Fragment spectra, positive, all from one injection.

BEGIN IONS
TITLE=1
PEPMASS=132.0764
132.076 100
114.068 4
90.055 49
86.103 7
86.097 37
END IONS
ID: C4H10N3O2+; most likely C4H9N3O2 as [M+H]+. No structure assigned. Confidence 0.83. Eluted at 22 s.
Annotated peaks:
90.055 C3H8NO2+ loss of CH2N2
114.068 C4H8N3O+ loss of H2O
132.076 C4H10N3O2+ precursor
Chance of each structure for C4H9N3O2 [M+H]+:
0.21 Creatine, CN(CC(=O)O)C(=N)N
0.79 none of these

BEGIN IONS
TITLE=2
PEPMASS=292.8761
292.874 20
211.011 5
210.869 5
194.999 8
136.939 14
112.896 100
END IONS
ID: Probably not a sample metabolite as such: salt cluster ion, C2H6O6ClPNaK2+. Confidence 0.97. Eluted at 27 s.

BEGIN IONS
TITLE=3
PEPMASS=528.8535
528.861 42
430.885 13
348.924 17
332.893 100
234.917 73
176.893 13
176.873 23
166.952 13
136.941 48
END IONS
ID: Reads as inorganic or metal-containing ion. Confidence 0.80. Eluted at 28 s.

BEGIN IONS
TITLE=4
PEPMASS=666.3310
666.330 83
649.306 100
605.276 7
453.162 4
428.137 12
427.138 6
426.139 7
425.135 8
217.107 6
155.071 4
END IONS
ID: C30H52NO15+; most likely C30H48O15 as [M+NH4]+. No structure assigned. Confidence 0.72. Eluted at 31 s.
Annotated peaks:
155.071 C8H11O3+
217.107 C10H17O5+
428.137 C15H26NO13+
453.162 C18H29O13+
605.276 C28H45O14+ loss of C2H7NO
649.306 C30H49O15+ loss of NH3
666.330 C30H52NO15+ precursor
Chance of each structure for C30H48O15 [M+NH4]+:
0.20 O=C1CCCCC(=O)OCCOCCOC(=O)CCCCC(=O)OCCOCCOC(=O)CCCCC(=O)OCCOCCO1 (in silico)
0.80 none of these

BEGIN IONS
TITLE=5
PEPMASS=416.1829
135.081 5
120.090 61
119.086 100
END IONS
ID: Fragments with one fitting formula: 119.086 C9H11+. Tentative formulas, best first: C21H26N3O6+, score 0.12. Eluted at 37 s.

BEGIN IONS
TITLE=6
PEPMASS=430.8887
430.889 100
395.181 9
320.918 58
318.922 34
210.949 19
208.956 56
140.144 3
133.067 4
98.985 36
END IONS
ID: Reads as inorganic or metal-containing ion. Confidence 0.80. Eluted at 53 s.

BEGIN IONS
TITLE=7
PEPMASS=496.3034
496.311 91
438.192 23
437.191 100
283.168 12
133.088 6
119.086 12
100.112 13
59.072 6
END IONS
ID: Fragments with one fitting formula: 119.086 C9H11+, 100.112 C6H14N+. Eluted at 56 s.

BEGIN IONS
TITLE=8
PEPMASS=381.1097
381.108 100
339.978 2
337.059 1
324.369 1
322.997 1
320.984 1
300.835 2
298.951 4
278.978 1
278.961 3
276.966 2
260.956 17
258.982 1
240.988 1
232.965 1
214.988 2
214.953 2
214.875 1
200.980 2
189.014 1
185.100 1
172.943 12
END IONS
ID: Tentative composition C20H22KO5+. This ion alone may not settle the call. Eluted at 60 s.

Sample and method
Organism: Homo sapiens
Method: positive mode
Material: vitreous body
Clinical group: retinal detachment
Data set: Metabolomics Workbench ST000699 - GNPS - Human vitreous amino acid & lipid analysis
Keywords: Metabolomics Workbench, ST000699, MS analysis
